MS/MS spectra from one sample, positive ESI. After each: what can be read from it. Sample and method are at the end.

{"title": "S1", "parentMz": 249.1240, "charge": "1+", "ms2": {"152.0704": [100, "C8H10NO2+"],"221.1293": [74, "C12H17N2O2+"],"249.1239": [72, "C13H17N2O3+ precursor"],"192.1022": [65, "C11H14NO2+"],"82.0652": [50, "C5H8N+"],"115.0753": [23, "C6H11O2+"],"190.0860": [20, "C11H12NO2+"],"204.1014": [11, "C12H14NO2+"],"192.9112": 9,"97.0644": [7, "C6H9O+"]}}
Ion C13H17N2O3+, likely [M+H]+ of C13H16N2O3; structure open. Estimated probability 0.76. It comes off at 1.4 min.

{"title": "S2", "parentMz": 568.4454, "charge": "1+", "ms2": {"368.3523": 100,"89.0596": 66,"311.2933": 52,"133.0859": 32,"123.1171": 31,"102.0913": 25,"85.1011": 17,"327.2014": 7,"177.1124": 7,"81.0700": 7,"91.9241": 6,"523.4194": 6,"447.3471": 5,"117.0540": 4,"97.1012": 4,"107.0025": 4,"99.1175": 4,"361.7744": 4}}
Fragments with one fitting formula: 123.1171 C9H15+, 89.0596 C4H9O2+, 85.1011 C6H13+, 81.0700 C6H9+. Often a marker: 89.0596 (polyethylene glycol unit); isomers are possible. It comes off at 5.8 min.

{"title": "S3", "parentMz": 249.1097, "charge": "1+", "ms2": {"249.1099": [100, "C12H18NaO4+ precursor"],"115.0753": [31, "C6H11O2+"],"165.9372": 7,"202.0733": 6}}
Best ion formula, uncertain: C12H18NaO4+. Estimated probability 0.54. It comes off at 4.8 min.
Chance of each structure for C12H18O4 [M+Na]+: Dibutyl squarate, CCCCOc1c(OCCCC)c(=O)c1=O: 27%; something else: 73%

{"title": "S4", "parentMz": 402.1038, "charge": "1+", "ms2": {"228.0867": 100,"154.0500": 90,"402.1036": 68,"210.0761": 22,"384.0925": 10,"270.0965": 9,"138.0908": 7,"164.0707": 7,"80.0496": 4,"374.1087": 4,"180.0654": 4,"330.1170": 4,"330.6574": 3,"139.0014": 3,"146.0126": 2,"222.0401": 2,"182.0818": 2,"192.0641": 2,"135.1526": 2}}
Ranked ion formulas (unconfirmed): C16H20NO11+ (86% of fragment height). If C16H20NO11+: fragment formulas: 384.0925 C16H18NO10+, 374.1087 C15H20NO10+, 270.0965 C12H16NO6+, 228.0867 C10H14NO5+, 210.0761 C10H12NO4+, 180.0654 C9H10NO3+, 164.0707 C9H10NO2+, 154.0500 C7H8NO3+, 138.0908 C8H12NO+, 80.0496 C5H6N+. It comes off at 0.6 min.

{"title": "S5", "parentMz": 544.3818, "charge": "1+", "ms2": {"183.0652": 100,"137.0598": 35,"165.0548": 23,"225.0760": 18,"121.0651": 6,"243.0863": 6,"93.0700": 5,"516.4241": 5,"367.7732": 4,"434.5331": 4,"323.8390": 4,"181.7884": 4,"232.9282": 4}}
Ranked ion formulas (unconfirmed): C27H55NNaO8+ (73% of fragment height). Fragments with one fitting formula: 121.0651 C8H9O+. It comes off at 5.9 min.

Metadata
Organism: Zea mays
Mass spectrometer: Q-Exactive
Preparation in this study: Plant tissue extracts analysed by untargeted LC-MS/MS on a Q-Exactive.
Sample metadata: treatment: uninoculated control; material: root; time: time point T3
Dataset: Corn Time Laps II
